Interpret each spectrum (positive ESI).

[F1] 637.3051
Major (over 50%) | 337.0234 [C11H15O8P2+] 525.1801 [C25H35O8P2+] 581.2425 [C29H43O8P2+ (C4H8 lost)]
Moderate (15 to 50%) | 57.0705 [C4H9+] 83.0496 [C5H7O+] 147.1167 [C11H15+] 239.0461 393.0857 [C15H23O8P2+] 469.1176 [C21H27O8P2+]
Minor (up to 15%) | 637.3045 [C33H51O8P2+ (precursor)]
Result: Best ion formula, uncertain: C33H51O8P2+. Elutes at 371 s.
Ranked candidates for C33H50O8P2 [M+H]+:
  CC(C)(C)c1ccc(OP2(=O)OCC3(CO2)COP(=O)(Oc2ccc(C(C)(C)C)cc2C(C)(C)C)OC3)c(C(C)(C)C)c1 0.49
  something else 0.51

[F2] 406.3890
Major (over 50%) | 74.0970 [C4H12N+]
Moderate (15 to 50%) | 217.7460
Minor (up to 15%) | 50.9995 51.9075 57.0704 [C4H9+] 99.9115 173.9565 303.3208 314.9019
Result: Best ion formula, uncertain: C23H52NO4+. This scan alone may not settle the call. Elutes at 363 s.

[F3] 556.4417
Major (over 50%) | 89.0602 [C4H9O2+]
Moderate (15 to 50%) | 57.0705 [C4H9+] 71.0861 [C5H11+] 85.1017 [C6H13+] 133.0862 [C6H13O3+] 218.9156
Minor (up to 15%) | 73.0652 [C4H9O+] 105.0703 [C8H9+] 235.9003 322.8074
Result: Likely Octaethylene glycol monododecyl ether, CCCCCCCCCCCCOCCOCCOCCOCCOCCOCCOCCOCCO or a close isomer (C28H58O9, [M+NH4]+). Likely class: Organooxygen compounds. Elutes at 354 s.
Ranked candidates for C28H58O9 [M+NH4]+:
  Octaethylene glycol monododecyl ether, CCCCCCCCCCCCOCCOCCOCCOCCOCCOCCOCCOCCO 0.72
  something else 0.28

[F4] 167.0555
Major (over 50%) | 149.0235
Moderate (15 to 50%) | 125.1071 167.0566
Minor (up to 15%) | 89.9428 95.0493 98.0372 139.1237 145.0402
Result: No annotation. Elutes at 336 s.

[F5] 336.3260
Major (over 50%) | 69.0705 [C5H9+] 81.0704 [C6H9+] 83.0861 [C6H11+] 95.0859 [C7H11+] 97.1017 [C7H13+] 109.1015 [C8H13+]
Moderate (15 to 50%) | 55.0549 [C4H7+] 57.0705 [C4H9+] 67.0548 [C5H7+] 319.2991 [C22H39O+ (NH3 lost)]
Result: Tentatively the lipid FA 22:2 amide (C22H41NO, [M+H]+). Elutes at 357 s.

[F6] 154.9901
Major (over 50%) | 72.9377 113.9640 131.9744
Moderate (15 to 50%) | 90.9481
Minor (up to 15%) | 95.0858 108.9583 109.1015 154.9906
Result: Reads as inorganic or metal-containing ion. Elutes at 365 s.

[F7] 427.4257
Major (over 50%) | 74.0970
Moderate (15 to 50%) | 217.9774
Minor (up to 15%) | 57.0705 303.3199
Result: Candidate ion formulas, none certain: C26H55N2O2+, score 0.50. The first would be C26H54N2O2 as [M+H]+. If C26H55N2O2+: fragments: 74.0970 C4H12N+, 57.0705 C4H9+. Elutes at 360 s.

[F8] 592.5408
Major (over 50%) | 119.0858 [C9H11+] 197.2012 [C12H25N2+] 198.1852 [C12H24NO+] 592.5402 [C36H70N3O3+ (precursor)]
Moderate (15 to 50%) | 377.3504 378.3350 394.3801 [C24H48N3O+] 574.5318 [C36H68N3O2+ (H2O lost)]
Minor (up to 15%) | 133.0646 [C9H9O+] 180.1742 [C12H22N+]
Result: [M+H]+ of C36H69N3O3; best candidate, uncertain: 1,14,27-triazacyclononatriacontane-2,15,28-trione, O=C1CCCCCCCCCCCNC(=O)CCCCCCCCCCCNC(=O)CCCCCCCCCCCN1. Elutes at 360 s.
Ranked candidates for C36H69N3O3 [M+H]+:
  1,14,27-triazacyclononatriacontane-2,15,28-trione, O=C1CCCCCCCCCCCNC(=O)CCCCCCCCCCCNC(=O)CCCCCCCCCCCN1 0.52
  something else 0.48

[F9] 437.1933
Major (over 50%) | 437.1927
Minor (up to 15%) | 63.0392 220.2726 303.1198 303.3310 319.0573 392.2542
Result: Likely formula C24H30O6 ([M+Na]+, ion C24H30NaO6+). Elutes at 331 s.

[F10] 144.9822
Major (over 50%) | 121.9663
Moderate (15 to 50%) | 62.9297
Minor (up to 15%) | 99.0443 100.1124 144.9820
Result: Reads as inorganic or metal-containing ion. Elutes at 362 s.

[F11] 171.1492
Major (over 50%) | 72.0450 [C3H6NO+ (C6H13N lost)] 89.0714 [C3H9N2O+ (C6H10 lost)] 171.1492 [C9H19N2O+ (precursor)]
Moderate (15 to 50%) | 83.0861 [C6H11+ (C3H8N2O lost)] 100.1124 [C6H14N+ (C3H5NO lost)]
Minor (up to 15%) | 55.0549 [C4H7+]
Result: Likely formula C9H18N2O ([M+H]+, ion C9H19N2O+). Elutes at 348 s.
Ranked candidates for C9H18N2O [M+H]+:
  3-Cyclohexyl-1,1-dimethylurea, CN(C)C(=O)NC1CCCCC1 0.28
  something else 0.72

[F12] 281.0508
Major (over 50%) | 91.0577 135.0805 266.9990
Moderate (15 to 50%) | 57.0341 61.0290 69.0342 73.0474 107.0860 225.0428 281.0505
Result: Reads as siloxane background ion. Elutes at 323 s.

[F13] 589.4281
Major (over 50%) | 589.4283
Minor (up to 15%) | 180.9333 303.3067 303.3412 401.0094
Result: Ion formula C30H62NaO9+; adduct and structure open. This ion alone may not settle the call. Elutes at 365 s.

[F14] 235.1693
Major (over 50%) | 235.1692 [C15H23O2+ (precursor)]
Moderate (15 to 50%) | 57.0705 [C4H9+ (*C(C)(C)C)] 179.1067 [C11H15O2+ (*c1cc(C=O)cc(C(C)(C)C)c1O)]
Minor (up to 15%) | 81.0700 [C6H9+] 95.0861 [C7H11+] 123.0442 [C7H7O2+] 218.9700
Result: [M+H]+ of C15H22O2, probably 3,5-Ditert-butyl-4-hydroxybenzaldehyde, CC(C)(C)c1cc(C=O)cc(C(C)(C)C)c1O. Elutes at 340 s.
Ranked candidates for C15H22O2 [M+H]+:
  3,5-Ditert-butyl-4-hydroxybenzaldehyde, CC(C)(C)c1cc(C=O)cc(C(C)(C)C)c1O 0.87
  3,5-Di-tert-butylsalicylaldehyde, CC(C)(C)c1cc(C=O)c(O)c(C(C)(C)C)c1 0.06
  something else 0.07

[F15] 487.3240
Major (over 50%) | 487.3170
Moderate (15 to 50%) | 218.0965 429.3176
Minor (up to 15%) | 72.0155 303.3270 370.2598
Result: No confident match or formula. Elutes at 356 s.

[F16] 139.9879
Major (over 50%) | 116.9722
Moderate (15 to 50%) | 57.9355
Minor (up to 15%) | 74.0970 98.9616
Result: Reads as inorganic or metal-containing ion. Elutes at 337 s.

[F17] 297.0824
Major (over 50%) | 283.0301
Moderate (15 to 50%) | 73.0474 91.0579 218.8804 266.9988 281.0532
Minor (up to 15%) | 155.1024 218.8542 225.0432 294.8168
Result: Probably not a sample metabolite as such: iron adduct ion, FeC10H25O4S+. Elutes at 350 s.

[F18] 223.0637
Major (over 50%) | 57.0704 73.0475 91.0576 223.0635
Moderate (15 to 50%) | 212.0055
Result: Reads as metal adduct ion. This scan alone may not settle the call. Elutes at 340 s.

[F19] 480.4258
Major (over 50%) | 74.0970
Minor (up to 15%) | 57.0704 [C4H9+]
Result: Best ion formula, uncertain: C26H58NO6+. Likely class: Organooxygen compounds. This scan alone may not settle the call. Elutes at 355 s.

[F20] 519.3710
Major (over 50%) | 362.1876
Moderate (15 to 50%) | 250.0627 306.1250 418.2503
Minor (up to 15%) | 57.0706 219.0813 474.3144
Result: Candidate ion formulas, none certain: C30H52N2O3P+, score 0.11. Neutral losses: C2H7N to 474.3144. Elutes at 376 s.

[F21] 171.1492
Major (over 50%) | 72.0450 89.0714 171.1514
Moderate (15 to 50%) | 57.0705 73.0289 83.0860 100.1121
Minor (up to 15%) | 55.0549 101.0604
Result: Candidate ion formulas, none certain: C9H19N2O+, score 0.88. The first would be C9H18N2O as [M+H]+. If C9H19N2O+: assigned ions: 100.1121 C6H14N+, 89.0714 C3H9N2O+, 83.0860 C6H11+, 72.0450 C3H6NO+, 57.0705 C4H9+, 55.0549 C4H7+. Elutes at 370 s.

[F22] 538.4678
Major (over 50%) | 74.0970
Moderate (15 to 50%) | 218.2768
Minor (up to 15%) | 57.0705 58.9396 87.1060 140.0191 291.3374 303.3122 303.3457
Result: By mass alone: 74.0970 C4H12N+, 57.0705 C4H9+. Elutes at 361 s.

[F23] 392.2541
Major (over 50%) | 57.0705 [C4H9+] 308.1967 [C16H26N3O3+ (C5H8O lost)]
Moderate (15 to 50%) | 207.1129 [C11H15N2O2+] 374.2426
Minor (up to 15%) | 69.8983 224.1389 [C11H18N3O2+] 225.0619 290.1813 333.2592 392.2524 [C21H34N3O4+ (precursor)]
Result: Likely formula C21H33N3O4 ([M+H]+, ion C21H34N3O4+). Elutes at 329 s.
Ranked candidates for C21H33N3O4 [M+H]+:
  CC(C)(C)C(=O)Nc1cc(NC(=O)C(C)(C)C)c(O)c(NC(=O)C(C)(C)C)c1 (in silico) 0.19
  something else 0.81

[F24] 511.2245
Major (over 50%) | 119.0858 [C9H11+]
Moderate (15 to 50%) | 83.0497 [C5H7O+] 91.0547 [C7H7+] 215.0471 [C9H12O4P+] 393.1461 [C20H26O6P+]
Minor (up to 15%) | 71.0497 [C4H7O+] 101.0602 [C5H9O2+] 175.0158 [C6H8O4P+] 217.9670 433.1754
Result: Best ion formula, uncertain: C29H36O6P+. Elutes at 338 s.
Ranked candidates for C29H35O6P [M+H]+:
  CC(C)(c1ccccc1)c1ccc(OP2(=O)OCC(CO)(CO)CO2)c(C(C)(C)c2ccccc2)c1 (in silico) 0.10
  something else 0.90

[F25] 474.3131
Major (over 50%) | 306.1251 [C16H21NO3P+] 362.1876 [C20H29NO3P+]
Moderate (15 to 50%) | 250.0626 [C12H13NO3P+] 418.2504 [C24H37NO3P+ (C4H8 lost)]
Minor (up to 15%) | 57.0705 [C4H9+]
Result: Best ion formula, uncertain: C28H45NO3P+. Likely class: Benzene and substituted derivatives. Elutes at 376 s.
Ranked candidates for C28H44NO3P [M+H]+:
  CC(C)(C)c1ccc(OP(N)(=O)Oc2ccc(C(C)(C)C)cc2C(C)(C)C)c(C(C)(C)C)c1 (in silico) 0.18
  something else 0.82

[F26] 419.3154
Major (over 50%) | 57.0706 [C4H9+] 71.0861 [C5H11+] 149.0233 [C8H5O3+]
Moderate (15 to 50%) | 85.1017 [C6H13+] 218.7686
Minor (up to 15%) | 123.1175 [C9H15+] 218.8010 224.2821 305.2635 306.2766
Result: Likely formula C26H42O4 ([M+H]+, ion C26H43O4+). Elutes at 345 s.
Ranked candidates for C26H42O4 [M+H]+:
  Diisononyl phthalate, CC(C)CCCCCCOC(=O)c1ccccc1C(=O)OCCCCCCC(C)C 0.30
  Bis(3,5,5-trimethylhexyl) phthalate, CC(CCOC(=O)c1ccccc1C(=O)OCCC(C)CC(C)(C)C)CC(C)(C)C 0.05
  bis(2,4-dimethylheptyl) benzene-1,2-dicarboxylate, CCCC(C)CC(C)COC(=O)c1ccccc1C(=O)OCC(C)CC(C)CCC 0.03
  something else 0.62

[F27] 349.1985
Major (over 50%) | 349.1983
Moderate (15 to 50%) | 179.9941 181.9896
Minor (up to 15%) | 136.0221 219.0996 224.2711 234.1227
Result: Best ion formula, uncertain: C18H30NaO5+. This ion alone may not settle the call. Elutes at 340 s.

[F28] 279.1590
Major (over 50%) | 149.0235 [C8H5O3+]
Minor (up to 15%) | 57.0705 [C4H9+] 71.0861 [C5H11+] 122.0670 125.8899 167.0345 [C8H7O4+] 219.0567 223.2649
Result: [M+H]+ of C16H22O4; best candidate, uncertain: MEHP, CCCCC(CC)COC(=O)c1ccccc1C(=O)O. Likely class: Benzene and substituted derivatives. Elutes at 335 s.
Ranked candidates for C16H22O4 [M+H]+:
  MEHP, CCCCC(CC)COC(=O)c1ccccc1C(=O)O 0.65
  Octyl hydrogen phthalate, CCCCCCCCOC(=O)c1ccccc1C(=O)O 0.04
  something else 0.31

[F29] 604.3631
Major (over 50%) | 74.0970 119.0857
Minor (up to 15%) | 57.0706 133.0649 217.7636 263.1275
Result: Candidate ion formulas, none certain: C37H50NO6+, score 0.73. If C37H50NO6+: peaks explained: 263.1275 C15H19O4+, 133.0649 C9H9O+, 119.0857 C9H11+, 74.0970 C4H12N+, 57.0706 C4H9+. Elutes at 369 s.

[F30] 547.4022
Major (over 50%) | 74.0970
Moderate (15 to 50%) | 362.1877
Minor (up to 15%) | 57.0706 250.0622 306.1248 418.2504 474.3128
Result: Candidate ion formulas, none certain: C32H56N2O3P+, score 0.11. By mass alone: 74.0970 C4H12N+, 57.0706 C4H9+. Elutes at 376 s.

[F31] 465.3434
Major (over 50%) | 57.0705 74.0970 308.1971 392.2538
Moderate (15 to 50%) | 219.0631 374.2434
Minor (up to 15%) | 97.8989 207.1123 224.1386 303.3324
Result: Candidate ion formulas, none certain: C25H45N4O4+, score 0.43. By mass alone: 74.0970 C4H12N+, 57.0705 C4H9+. Elutes at 329 s.

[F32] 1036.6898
Major (over 50%) | 86.0969 [C5H12N+]
Moderate (15 to 50%) | 84.0449 [C4H6NO+] 102.0554 [C4H8NO2+] 199.1806 [C11H23N2O+] 227.1752 [C12H23N2O2+] 229.1182 [C10H17N2O4+] 352.2483 [C20H34NO4+] 370.2590 [C20H36NO5+]
Minor (up to 15%) | 201.1237 [C9H17N2O3+] 328.1870 [C15H26N3O5+]
Result: Likely formula C53H93N7O13 ([M+H]+, ion C53H94N7O13+). Likely class: Peptidomimetics. Elutes at 374 s.
Ranked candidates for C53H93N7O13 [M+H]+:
  Surfactin C, CC(C)CCCCCCCCCC1CC(O)=NC(CCC(=O)O)C(O)=NC(CC(C)C)C(O)=NC(CC(C)C)C(O)=NC(C(C)C)C(O)=NC(CC(=O)O)C(O)=NC(CC(C)C)C(O)=NC(CC(C)C)C(=O)O1 0.30
  CCCCCCCCCCCCC1CC(=O)NC(CCC(=O)O)C(=O)NC(CC(C)C)C(=O)NC(CC(C)C)C(=O)NC(C(C)C)C(=O)NC(CC(=O)O)C(=O)NC(CC(C)C)C(=O)NC(CC(C)C)C(=O)O1 0.15
  CC(C)CCCCCCCCCCC1OC(=O)C(CC(C)C)NC(=O)C(CC(C)C)NC(=O)C(CC(=O)O)NC(=O)C(C(C)C)NC(=O)C(CC(C)C)NC(=O)C(CC(C)C)NC(=O)C(CCC(=O)O)NC1=O 0.07
  CCC(C)CCCCCCCCC1CC(O)=NC(CCC(=O)O)C(O)=NC(CC(C)C)C(O)=NC(CC(C)C)C(O)=NC(C(C)C)C(O)=NC(CC(=O)O)C(O)=NC(CC(C)C)C(O)=NC(CC(C)C)C(=O)O1 0.06
  CCC(C)CCCCCCCCC1CC(=O)NC(CCC(=O)O)C(=O)NC(CC(C)C)C(=O)NC(CC(C)C)C(=O)NC(C(C)C)C(=O)NC(CC(=O)O)C(=O)NC(CC(C)C)C(=O)NC(C(C)CC)C(=O)O1 0.05
  something else 0.37

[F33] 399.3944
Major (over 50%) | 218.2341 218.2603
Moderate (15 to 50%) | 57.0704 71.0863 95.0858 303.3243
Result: By mass alone: 95.0858 C7H11+, 71.0863 C5H11+, 57.0704 C4H9+. Elutes at 360 s.

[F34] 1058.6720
Major (over 50%) | 1058.6724 [C53H93N7NaO13+ (precursor)]
Moderate (15 to 50%) | 391.2679
Minor (up to 15%) | 320.2311 [C16H31N3NaO2+] 481.2644 594.3490 671.4752 742.5034 814.4926 832.5019 945.5865 [C47H82N6NaO12+]
Result: Likely formula C53H93N7O13 ([M+Na]+, ion C53H93N7NaO13+). Elutes at 375 s.
Ranked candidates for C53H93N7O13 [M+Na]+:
  Surfactin C, CC(C)CCCCCCCCCC1CC(O)=NC(CCC(=O)O)C(O)=NC(CC(C)C)C(O)=NC(CC(C)C)C(O)=NC(C(C)C)C(O)=NC(CC(=O)O)C(O)=NC(CC(C)C)C(O)=NC(CC(C)C)C(=O)O1 0.30
  CC(C)CCCCCCCCCCC1OC(=O)C(CC(C)C)NC(=O)C(CC(C)C)NC(=O)C(CC(=O)O)NC(=O)C(C(C)C)NC(=O)C(CC(C)C)NC(=O)C(CC(C)C)NC(=O)C(CCC(=O)O)NC1=O 0.10
  CCCCCCCCCCCCC1CC(=O)NC(CCC(=O)O)C(=O)NC(CC(C)C)C(=O)NC(CC(C)C)C(=O)NC(C(C)C)C(=O)NC(CC(=O)O)C(=O)NC(CC(C)C)C(=O)NC(CC(C)C)C(=O)O1 0.10
  CCC(C)CCCCCCCCC1CC(O)=NC(CCC(=O)O)C(O)=NC(CC(C)C)C(O)=NC(CC(C)C)C(O)=NC(C(C)C)C(O)=NC(CC(=O)O)C(O)=NC(CC(C)C)C(O)=NC(CC(C)C)C(=O)O1 0.06
  CCC(C)CCCCCCCCC1CC(=O)NC(CCC(=O)O)C(=O)NC(CC(C)C)C(=O)NC(CC(C)C)C(=O)NC(C(C)C)C(=O)NC(CC(=O)O)C(=O)NC(CC(C)C)C(=O)NC(C(C)CC)C(=O)O1 0.06
  something else 0.38

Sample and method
Listed for the study as a whole: Botrytis cinerea, Bacillus subtilis
MS platform: Q Exactive HF
Method: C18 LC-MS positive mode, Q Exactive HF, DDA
Project: Botrytis-Bacillus - Interaction
Tags: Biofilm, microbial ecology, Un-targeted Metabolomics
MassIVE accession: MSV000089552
